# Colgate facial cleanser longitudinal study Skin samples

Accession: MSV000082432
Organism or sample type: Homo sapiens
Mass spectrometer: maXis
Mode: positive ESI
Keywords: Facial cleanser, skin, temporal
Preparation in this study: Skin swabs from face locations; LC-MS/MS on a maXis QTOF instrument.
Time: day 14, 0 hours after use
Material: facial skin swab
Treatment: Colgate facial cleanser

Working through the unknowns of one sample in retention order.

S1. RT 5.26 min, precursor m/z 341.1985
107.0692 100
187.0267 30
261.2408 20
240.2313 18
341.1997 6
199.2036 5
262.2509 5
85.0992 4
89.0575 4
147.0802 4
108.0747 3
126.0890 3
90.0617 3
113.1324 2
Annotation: [M+H]+ of C15H32O6S; a weak lead is 2-(2-undecoxyethoxy)ethyl hydrogen sulfate, CCCCCCCCCCCOCCOCCOS(=O)(=O)O or something close to it. Class: Organic sulfuric acids and derivatives. Confidence 0.58.
Candidates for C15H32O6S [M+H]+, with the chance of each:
0.58 2-(2-undecoxyethoxy)ethyl hydrogen sulfate, CCCCCCCCCCCOCCOCCOS(=O)(=O)O
0.42 other
Peak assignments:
107.0692 = C4H11O3+
187.0267 = C4H11O6S+ loss of C11H22
261.2408 = C15H33O3+ loss of SO3
341.1997 = C15H33O6S+ (precursor)

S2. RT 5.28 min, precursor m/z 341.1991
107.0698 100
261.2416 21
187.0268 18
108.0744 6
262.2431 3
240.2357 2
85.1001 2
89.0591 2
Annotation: [M+H]+ of C15H32O6S; a weak lead is 2-(2-undecoxyethoxy)ethyl hydrogen sulfate, CCCCCCCCCCCOCCOCCOS(=O)(=O)O or something close to it. Class: Organic sulfuric acids and derivatives. Confidence 0.59.
Candidates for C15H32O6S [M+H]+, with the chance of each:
0.59 2-(2-undecoxyethoxy)ethyl hydrogen sulfate, CCCCCCCCCCCOCCOCCOS(=O)(=O)O
0.41 other
Peak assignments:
107.0698 = C4H11O3+
187.0268 = C4H11O6S+ loss of C11H22
261.2416 = C15H33O3+ loss of SO3

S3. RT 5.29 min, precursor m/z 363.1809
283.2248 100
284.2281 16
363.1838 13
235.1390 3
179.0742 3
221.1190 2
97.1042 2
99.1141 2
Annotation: Ion C15H32NaO6S+, likely [M+Na]+ of C15H32O6S; structure open. Confidence 0.84.
Candidates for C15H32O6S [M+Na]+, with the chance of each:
0.25 2-(2-undecoxyethoxy)ethyl hydrogen sulfate, CCCCCCCCCCCOCCOCCOS(=O)(=O)O
0.12 (3-dodecoxy-2-hydroxypropyl) hydrogen sulfate, CCCCCCCCCCCCOCC(O)COS(=O)(=O)O
0.04 (2-dodecoxy-3-hydroxypropyl) hydrogen sulfate, CCCCCCCCCCCCOC(CO)COS(=O)(=O)O
0.03 2,3-dihydroxypentadecyl hydrogen sulfate, CCCCCCCCCCCCC(O)C(O)COS(=O)(=O)O
0.56 other
Peak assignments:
283.2248 = C15H32NaO3+ loss of SO3
363.1838 = C15H32NaO6S+ (precursor)

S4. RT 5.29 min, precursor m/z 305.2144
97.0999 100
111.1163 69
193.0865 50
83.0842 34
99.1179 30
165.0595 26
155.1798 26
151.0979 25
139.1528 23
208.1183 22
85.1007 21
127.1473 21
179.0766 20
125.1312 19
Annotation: Best ion formula, uncertain: C16H33O3S+. A better scan would help confirm this. Confidence 0.75.
Peak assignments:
83.0842 = C6H11+
85.1007 = C6H13+
97.0999 = C7H13+
99.1179 = C7H15+
111.1163 = C8H15+ loss of C8H18O3S
125.1312 = C9H17+ loss of C7H16O3S
127.1473 = C9H19+ loss of C7H14O3S
155.1798 = C11H23+ loss of C5H10O3S

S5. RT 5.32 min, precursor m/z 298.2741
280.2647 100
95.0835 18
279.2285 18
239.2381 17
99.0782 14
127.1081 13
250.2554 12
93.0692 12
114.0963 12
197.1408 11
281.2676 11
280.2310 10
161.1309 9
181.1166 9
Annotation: Ion C18H36NO2+, likely [M+H]+ of C18H35NO2; structure open. Confidence 0.87.
Peak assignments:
93.0692 = C7H9+
161.1309 = C12H17+ loss of C6H19NO2
239.2381 = C16H31O+ loss of C2H5NO
280.2647 = C18H34NO+ loss of H2O

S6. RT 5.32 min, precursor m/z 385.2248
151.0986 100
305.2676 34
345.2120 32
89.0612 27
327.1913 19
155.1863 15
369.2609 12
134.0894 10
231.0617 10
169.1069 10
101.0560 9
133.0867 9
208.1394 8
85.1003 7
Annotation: Ion formula C17H37O7S+; adduct and structure open. A better scan would help confirm this. Much of the strong signal is not assigned to this ion.

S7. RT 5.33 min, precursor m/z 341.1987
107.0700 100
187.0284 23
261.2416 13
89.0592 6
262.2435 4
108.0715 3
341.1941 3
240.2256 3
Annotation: [M+H]+ of C15H32O6S; a weak lead is 2-(2-undecoxyethoxy)ethyl hydrogen sulfate, CCCCCCCCCCCOCCOCCOS(=O)(=O)O or something close to it. Class: Organic sulfuric acids and derivatives. Confidence 0.59.
Candidates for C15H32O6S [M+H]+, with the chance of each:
0.59 2-(2-undecoxyethoxy)ethyl hydrogen sulfate, CCCCCCCCCCCOCCOCCOS(=O)(=O)O
0.41 other
Peak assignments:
89.0592 = C4H9O2+
107.0700 = C4H11O3+
187.0284 = C4H11O6S+ loss of C11H22
261.2416 = C15H33O3+ loss of SO3

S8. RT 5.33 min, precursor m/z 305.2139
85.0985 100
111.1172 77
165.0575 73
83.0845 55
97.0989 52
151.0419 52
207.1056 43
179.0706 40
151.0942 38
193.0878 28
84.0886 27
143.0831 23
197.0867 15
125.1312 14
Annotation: Best ion formula, uncertain: C16H33O3S+. A better scan would help confirm this. Confidence 0.77.
Peak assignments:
83.0845 = C6H11+
111.1172 = C8H15+ loss of C8H18O3S
125.1312 = C9H17+ loss of C7H16O3S
151.0419 = C5H11O3S+ loss of C11H22
165.0575 = C6H13O3S+ loss of C10H20
193.0878 = C8H17O3S+ loss of C8H16
207.1056 = C9H19O3S+ loss of C7H14
